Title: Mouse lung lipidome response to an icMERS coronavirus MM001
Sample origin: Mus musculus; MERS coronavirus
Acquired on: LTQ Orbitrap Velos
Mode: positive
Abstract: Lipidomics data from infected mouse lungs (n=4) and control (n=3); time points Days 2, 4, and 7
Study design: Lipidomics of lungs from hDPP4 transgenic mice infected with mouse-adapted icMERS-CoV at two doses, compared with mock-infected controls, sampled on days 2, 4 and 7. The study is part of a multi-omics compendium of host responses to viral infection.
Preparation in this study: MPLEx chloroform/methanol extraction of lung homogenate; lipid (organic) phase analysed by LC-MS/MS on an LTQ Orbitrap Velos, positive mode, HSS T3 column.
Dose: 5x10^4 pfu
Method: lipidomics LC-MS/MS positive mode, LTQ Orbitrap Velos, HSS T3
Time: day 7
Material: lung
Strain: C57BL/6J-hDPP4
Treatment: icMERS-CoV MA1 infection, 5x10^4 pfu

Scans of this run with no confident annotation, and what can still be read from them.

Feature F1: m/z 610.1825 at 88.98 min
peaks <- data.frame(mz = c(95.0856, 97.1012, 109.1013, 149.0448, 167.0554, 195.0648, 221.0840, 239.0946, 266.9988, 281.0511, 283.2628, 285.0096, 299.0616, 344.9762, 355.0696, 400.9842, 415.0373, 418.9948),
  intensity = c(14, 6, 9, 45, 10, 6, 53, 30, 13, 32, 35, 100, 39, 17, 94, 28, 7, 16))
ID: Low-mass fragments fit 109.1013 C8H13+, 97.1012 C7H13+, 95.0856 C7H11+. No confident formula. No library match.

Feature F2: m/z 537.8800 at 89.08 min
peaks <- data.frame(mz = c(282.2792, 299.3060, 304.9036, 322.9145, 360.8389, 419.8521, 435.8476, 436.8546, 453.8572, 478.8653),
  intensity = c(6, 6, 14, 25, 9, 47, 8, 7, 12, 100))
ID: Likely inorganic or metal-containing ion.

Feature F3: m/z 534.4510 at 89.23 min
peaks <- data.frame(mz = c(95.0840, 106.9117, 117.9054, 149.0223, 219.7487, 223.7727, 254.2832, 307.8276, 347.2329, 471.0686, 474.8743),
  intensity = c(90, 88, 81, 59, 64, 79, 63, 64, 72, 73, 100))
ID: Best ion formula, uncertain: C33H60NO4+.

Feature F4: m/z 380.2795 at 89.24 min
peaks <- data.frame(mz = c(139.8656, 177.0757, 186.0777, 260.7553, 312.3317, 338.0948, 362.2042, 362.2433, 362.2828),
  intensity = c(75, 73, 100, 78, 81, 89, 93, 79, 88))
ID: Best ion formula, uncertain: C22H38NO4+.

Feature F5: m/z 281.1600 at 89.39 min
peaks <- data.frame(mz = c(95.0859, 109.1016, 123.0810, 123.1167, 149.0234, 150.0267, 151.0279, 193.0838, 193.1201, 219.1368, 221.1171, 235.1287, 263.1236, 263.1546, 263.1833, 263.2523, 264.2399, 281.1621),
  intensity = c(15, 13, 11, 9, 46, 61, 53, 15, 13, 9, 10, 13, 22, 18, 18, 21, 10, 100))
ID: No confident formula. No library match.

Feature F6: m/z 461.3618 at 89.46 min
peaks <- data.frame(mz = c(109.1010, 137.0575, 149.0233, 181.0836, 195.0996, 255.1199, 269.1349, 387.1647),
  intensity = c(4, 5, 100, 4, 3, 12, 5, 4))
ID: Ion C29H49O4+, likely [M+H]+ of C29H48O4; structure open. Likely class: Benzene and substituted derivatives.
Possible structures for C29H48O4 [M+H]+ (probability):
  1-O-decyl 2-O-undecyl benzene-1,2-dicarboxylate, CCCCCCCCCCCOC(=O)c1ccccc1C(=O)OCCCCCCCCCC (0.16)
  2-henicosoxycarbonylbenzoic acid, CCCCCCCCCCCCCCCCCCCCCOC(=O)c1ccccc1C(=O)O (0.10)
  2-O-heptan-2-yl 1-O-tetradecyl benzene-1,2-dicarboxylate, CCCCCCCCCCCCCCOC(=O)c1ccccc1C(=O)OC(C)CCCCC (0.03)
  none of these (0.71)

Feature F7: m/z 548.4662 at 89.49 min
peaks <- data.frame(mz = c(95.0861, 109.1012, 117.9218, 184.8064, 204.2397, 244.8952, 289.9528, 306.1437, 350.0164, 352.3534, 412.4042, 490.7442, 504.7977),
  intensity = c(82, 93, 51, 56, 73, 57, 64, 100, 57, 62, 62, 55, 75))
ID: Best ion formula, uncertain: C34H62NO4+. This scan alone may not settle the call.

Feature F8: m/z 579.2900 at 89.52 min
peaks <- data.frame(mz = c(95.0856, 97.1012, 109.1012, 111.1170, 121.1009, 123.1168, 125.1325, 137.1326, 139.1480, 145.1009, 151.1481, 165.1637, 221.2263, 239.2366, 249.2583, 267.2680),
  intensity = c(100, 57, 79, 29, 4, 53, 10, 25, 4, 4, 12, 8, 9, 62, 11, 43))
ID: Low-mass fragments fit 151.1481 C11H19+, 137.1326 C10H17+, 125.1325 C9H17+, 123.1168 C9H15+, 111.1170 C8H15+, 109.1012 C8H13+, 97.1012 C7H13+, 95.0856 C7H11+. Formula candidates: C29H43N2O10+ 0.11. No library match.
